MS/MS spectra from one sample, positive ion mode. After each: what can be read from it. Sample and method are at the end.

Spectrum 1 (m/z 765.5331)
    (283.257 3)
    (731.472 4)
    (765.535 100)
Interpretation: Composition C38H78NaO13+; not identified further. Another ion of the same compound would help confirm this. Observed at 564 s.

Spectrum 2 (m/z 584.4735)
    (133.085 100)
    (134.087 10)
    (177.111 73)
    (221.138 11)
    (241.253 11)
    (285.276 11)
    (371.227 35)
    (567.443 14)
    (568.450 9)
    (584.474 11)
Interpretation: [M+NH4]+ of C30H62O9; a weak lead is CCCCCCCCCCCCCCOCCOCCOCCOCCOCCOCCOCCOCCO or something close to it. Observed at 571 s.
Possible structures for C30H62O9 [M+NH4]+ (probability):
  CCCCCCCCCCCCCCOCCOCCOCCOCCOCCOCCOCCOCCO (0.52)
  something else (0.48)

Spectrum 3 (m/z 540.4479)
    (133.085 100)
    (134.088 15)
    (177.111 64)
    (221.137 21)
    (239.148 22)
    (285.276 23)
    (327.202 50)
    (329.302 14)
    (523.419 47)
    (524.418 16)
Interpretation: Likely formula C28H58O8 ([M+NH4]+, ion C28H62NO8+). This scan alone may not settle the call. Observed at 574 s.
Possible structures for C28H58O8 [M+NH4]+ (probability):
  CCCCCCCCCCCCCCOCCOCCOCCOCCOCCOCCOCCO (0.36)
  something else (0.64)

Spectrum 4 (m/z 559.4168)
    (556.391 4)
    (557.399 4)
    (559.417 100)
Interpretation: Tentative composition C29H60NaO8+. This scan alone may not settle the call. Observed at 590 s.

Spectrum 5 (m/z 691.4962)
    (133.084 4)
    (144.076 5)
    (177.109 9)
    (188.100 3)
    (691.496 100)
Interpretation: Tentative composition C35H72NaO11+. Another ion of the same compound would help confirm this. Observed at 591 s.

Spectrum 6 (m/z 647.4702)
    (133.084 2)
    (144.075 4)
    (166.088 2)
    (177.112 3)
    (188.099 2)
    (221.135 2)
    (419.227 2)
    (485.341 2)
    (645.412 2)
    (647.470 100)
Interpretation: Tentative composition C33H68NaO10+. This scan alone may not settle the call. Observed at 595 s.

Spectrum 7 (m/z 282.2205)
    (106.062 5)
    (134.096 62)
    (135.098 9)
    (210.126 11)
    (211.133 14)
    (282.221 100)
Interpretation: Tentatively N-phenyl-4-(2,4,4-trimethylpentan-2-yl)aniline, CC(C)(C)CC(C)(C)c1ccc(Nc2ccccc2)cc1 (C20H27N, [M+H]+). Likely class: Benzene and substituted derivatives. Observed at 598 s.
Possible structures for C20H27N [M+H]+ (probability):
  N-phenyl-4-(2,4,4-trimethylpentan-2-yl)aniline, CC(C)(C)CC(C)(C)c1ccc(Nc2ccccc2)cc1 (0.58)
  DBDPA, CC(C)(C)c1ccc(Nc2ccc(C(C)(C)C)cc2)cc1 (0.10)
  4-(2-methylheptan-2-yl)-N-phenylaniline, CCCCCC(C)(C)c1ccc(Nc2ccccc2)cc1 (0.06)
  something else (0.26)

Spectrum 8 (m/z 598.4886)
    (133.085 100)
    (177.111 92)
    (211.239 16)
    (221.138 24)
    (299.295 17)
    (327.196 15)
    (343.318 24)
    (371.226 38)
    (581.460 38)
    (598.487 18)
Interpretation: [M+NH4]+ of C31H64O9; a weak lead is CCCCCCCCCCCCCCCOCCOCCOCCOCCOCCOCCOCCOCCO or something close to it. Observed at 599 s.
Possible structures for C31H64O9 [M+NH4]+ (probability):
  CCCCCCCCCCCCCCCOCCOCCOCCOCCOCCOCCOCCOCCO (0.41)
  something else (0.59)

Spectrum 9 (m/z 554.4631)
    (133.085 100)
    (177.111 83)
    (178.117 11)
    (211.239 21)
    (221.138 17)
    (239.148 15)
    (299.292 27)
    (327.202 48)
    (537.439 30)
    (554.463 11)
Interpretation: [M+NH4]+ of C29H60O8; a weak lead is CCCCCCCCCCCCCCCOCCOCCOCCOCCOCCOCCOCCO or something close to it. Observed at 602 s.
Possible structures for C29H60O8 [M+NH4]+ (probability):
  CCCCCCCCCCCCCCCOCCOCCOCCOCCOCCOCCOCCO (0.54)
  something else (0.46)

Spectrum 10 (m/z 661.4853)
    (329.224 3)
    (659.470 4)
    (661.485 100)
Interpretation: Composition C34H70NaO10+; not identified further. Another ion of the same compound would help confirm this. Observed at 624 s.

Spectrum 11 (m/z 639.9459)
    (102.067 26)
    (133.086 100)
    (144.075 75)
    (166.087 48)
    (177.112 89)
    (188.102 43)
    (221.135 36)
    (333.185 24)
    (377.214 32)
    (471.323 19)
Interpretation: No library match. No confident formula. Low-mass fragments fit 144.075 C5H10N3O2+. Observed at 647 s.

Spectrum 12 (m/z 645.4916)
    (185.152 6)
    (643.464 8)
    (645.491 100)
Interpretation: Tentative composition C34H70NaO9+. Another ion of the same compound would help confirm this. Observed at 679 s.

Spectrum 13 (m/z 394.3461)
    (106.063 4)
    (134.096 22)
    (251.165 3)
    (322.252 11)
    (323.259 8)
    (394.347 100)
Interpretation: Tentatively DODPA, CC(C)(C)CC(C)(C)c1ccc(Nc2ccc(C(C)(C)CC(C)(C)C)cc2)cc1 (C28H43N, [M+H]+). Observed at 720 s.
Possible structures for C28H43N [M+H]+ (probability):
  DODPA, CC(C)(C)CC(C)(C)c1ccc(Nc2ccc(C(C)(C)CC(C)(C)C)cc2)cc1 (0.69)
  CCCCCC(C)(C)c1ccc(Nc2ccc(C(C)(C)CCCCC)cc2)cc1 (0.12)
  CCC(C)(C)C(C)(C)c1ccc(Nc2ccc(C(C)(C)C(C)(C)CC)cc2)cc1 (0.04)
  something else (0.15)

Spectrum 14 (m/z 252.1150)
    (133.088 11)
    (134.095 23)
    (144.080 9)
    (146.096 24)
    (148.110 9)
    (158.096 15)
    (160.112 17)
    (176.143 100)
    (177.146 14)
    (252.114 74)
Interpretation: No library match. Candidate ion formulas, none certain: C14H19ClNO+ 0.46. Observed at 854 s.

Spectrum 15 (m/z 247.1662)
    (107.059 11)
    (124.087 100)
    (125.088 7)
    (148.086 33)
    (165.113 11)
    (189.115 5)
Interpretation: Tentative composition C12H19N6+. Observed at 854 s.

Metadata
Organism listed for the study: Homo sapiens
Acquired on: maXis
Sample metadata: health: asthma; material: child mattress dust
Data set: Mattress Dust
